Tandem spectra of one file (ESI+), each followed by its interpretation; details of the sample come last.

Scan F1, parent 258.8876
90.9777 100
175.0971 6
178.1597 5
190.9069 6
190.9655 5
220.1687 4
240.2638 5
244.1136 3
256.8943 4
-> Reads as salt cluster ion (CH5O4Cl2Na3K+). A better scan would help confirm this. Observed at 558 s.

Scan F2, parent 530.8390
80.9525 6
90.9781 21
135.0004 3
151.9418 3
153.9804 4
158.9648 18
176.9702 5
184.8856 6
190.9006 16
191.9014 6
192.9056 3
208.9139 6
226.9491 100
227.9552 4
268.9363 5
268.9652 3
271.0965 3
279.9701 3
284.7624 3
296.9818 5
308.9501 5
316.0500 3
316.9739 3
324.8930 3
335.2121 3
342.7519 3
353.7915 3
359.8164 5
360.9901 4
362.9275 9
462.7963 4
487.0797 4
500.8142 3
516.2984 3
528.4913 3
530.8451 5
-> Likely inorganic or metal-containing ion. A better scan would help confirm this. Observed at 559 s.

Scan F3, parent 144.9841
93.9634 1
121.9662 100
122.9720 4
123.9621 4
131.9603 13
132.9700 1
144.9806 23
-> Ion formula probably C5H2N2NaS+. A better scan would help confirm this. Much of the strong signal is not assigned to this ion. Observed at 559 s.

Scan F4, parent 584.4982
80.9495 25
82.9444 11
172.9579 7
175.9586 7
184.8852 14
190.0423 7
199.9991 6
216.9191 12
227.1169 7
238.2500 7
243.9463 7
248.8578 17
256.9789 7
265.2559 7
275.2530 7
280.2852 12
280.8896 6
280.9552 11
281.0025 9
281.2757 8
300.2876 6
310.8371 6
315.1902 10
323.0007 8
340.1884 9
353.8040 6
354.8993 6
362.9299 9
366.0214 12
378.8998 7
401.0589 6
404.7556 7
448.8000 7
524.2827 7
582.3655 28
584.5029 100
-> Ion formula probably C36H67NNaO3+. Another ion of the same compound would help confirm this. Much of the strong signal is not assigned to this ion. Observed at 560 s.

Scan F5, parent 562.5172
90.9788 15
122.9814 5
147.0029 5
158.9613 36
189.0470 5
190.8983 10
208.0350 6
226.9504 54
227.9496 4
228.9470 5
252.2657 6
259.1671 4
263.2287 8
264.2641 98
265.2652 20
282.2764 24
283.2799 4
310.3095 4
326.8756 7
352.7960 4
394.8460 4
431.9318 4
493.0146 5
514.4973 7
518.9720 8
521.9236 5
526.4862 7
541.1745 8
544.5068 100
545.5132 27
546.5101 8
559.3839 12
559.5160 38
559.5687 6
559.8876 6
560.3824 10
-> Composition C36H68NO3+; not identified further. A better scan would help confirm this. Much of the strong signal is not assigned to this ion. Observed at 560 s.

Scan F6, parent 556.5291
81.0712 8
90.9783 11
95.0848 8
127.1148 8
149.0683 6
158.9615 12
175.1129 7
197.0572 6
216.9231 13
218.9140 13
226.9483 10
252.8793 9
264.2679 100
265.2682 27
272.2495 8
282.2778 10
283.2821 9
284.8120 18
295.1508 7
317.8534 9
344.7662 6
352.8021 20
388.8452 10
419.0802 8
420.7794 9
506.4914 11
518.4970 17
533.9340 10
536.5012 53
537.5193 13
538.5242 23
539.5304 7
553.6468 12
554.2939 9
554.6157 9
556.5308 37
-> Probably Cer 34:0;O3, C34H69NO4, as [M+H]+. Observed at 562 s.

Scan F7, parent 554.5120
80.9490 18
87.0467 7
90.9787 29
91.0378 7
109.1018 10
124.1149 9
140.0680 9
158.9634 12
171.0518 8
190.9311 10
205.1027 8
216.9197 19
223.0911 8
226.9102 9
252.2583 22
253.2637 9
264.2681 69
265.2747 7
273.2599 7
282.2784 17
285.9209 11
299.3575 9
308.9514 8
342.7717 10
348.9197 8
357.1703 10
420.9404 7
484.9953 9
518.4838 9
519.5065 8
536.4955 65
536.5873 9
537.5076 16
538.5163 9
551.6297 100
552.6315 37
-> Ion formula probably C34H68NO4+. Much of the strong signal is not assigned to this ion. Observed at 564 s.

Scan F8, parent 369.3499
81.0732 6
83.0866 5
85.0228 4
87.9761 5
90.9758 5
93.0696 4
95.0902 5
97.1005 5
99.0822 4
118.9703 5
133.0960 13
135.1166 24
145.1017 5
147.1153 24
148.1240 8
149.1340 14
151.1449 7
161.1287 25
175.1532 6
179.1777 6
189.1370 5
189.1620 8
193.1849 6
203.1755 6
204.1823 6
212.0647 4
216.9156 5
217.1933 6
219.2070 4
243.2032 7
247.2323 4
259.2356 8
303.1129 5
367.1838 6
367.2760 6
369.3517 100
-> Composition C27H45+; not identified further. A better scan would help confirm this. Observed at 567 s.

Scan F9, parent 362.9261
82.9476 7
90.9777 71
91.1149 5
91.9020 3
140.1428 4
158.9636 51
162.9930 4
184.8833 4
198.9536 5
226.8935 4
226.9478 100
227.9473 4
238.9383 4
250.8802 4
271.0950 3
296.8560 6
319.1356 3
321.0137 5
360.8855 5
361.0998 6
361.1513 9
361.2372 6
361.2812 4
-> Likely inorganic or metal-containing ion. Observed at 573 s.

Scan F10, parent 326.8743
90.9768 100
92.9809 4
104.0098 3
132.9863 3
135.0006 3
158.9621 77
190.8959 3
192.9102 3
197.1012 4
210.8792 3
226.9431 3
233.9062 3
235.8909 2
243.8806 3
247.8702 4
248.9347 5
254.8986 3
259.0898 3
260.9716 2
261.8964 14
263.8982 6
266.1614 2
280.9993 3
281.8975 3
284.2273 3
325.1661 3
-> Likely inorganic or metal-containing ion. Observed at 573 s.

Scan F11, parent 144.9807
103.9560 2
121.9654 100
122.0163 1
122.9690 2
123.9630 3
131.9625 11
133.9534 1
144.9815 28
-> Likely inorganic or metal-containing ion. Observed at 573 s.

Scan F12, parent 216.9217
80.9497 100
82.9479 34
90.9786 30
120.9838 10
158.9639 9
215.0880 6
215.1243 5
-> Reads as salt cluster ion (C2O2ClF3Na3+). Observed at 577 s.

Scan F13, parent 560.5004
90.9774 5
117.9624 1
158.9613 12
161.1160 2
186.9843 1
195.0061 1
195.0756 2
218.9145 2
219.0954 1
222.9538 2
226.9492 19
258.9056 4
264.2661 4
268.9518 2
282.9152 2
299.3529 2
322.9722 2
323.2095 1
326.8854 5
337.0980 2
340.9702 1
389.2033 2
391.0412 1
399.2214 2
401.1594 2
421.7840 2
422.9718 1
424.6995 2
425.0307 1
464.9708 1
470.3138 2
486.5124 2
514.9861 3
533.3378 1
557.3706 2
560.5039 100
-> Ion formula probably C36H66NO3+. A better scan would help confirm this. Observed at 584 s.

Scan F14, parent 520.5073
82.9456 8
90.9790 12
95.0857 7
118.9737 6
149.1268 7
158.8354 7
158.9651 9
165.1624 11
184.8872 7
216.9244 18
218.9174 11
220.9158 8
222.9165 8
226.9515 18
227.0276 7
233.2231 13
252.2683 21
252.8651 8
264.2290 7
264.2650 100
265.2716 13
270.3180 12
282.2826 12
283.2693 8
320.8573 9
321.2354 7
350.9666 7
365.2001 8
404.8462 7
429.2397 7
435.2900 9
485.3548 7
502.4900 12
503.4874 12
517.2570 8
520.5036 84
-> Composition C34H66NO2+; not identified further. Much of the strong signal is not assigned to this ion. Observed at 584 s.

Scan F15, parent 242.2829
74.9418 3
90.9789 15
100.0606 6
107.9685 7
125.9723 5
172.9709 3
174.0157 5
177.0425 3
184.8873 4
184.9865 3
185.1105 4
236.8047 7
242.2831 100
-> Ion formula probably C16H36N+. A better scan would help confirm this. Observed at 585 s.

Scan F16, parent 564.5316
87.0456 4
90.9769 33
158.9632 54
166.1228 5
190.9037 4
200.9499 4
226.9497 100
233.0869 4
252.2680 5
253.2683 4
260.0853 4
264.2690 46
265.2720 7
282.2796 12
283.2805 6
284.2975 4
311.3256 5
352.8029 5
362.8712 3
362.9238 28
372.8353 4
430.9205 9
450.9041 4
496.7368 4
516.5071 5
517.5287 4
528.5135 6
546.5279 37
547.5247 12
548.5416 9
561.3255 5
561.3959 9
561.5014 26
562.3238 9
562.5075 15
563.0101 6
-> Composition C36H70NO3+; not identified further. A better scan would help confirm this. Much of the strong signal is not assigned to this ion. Observed at 586 s.

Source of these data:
Species: Homo sapiens
Instrument: impact
Study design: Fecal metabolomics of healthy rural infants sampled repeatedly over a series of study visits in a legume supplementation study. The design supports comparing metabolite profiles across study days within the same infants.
Time: day 0
Extract: ethanol-water (9:1)
Method: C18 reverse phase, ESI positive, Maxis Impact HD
Clinical group: healthy
Material: feces
Dataset: Malawi Legume Study
Repository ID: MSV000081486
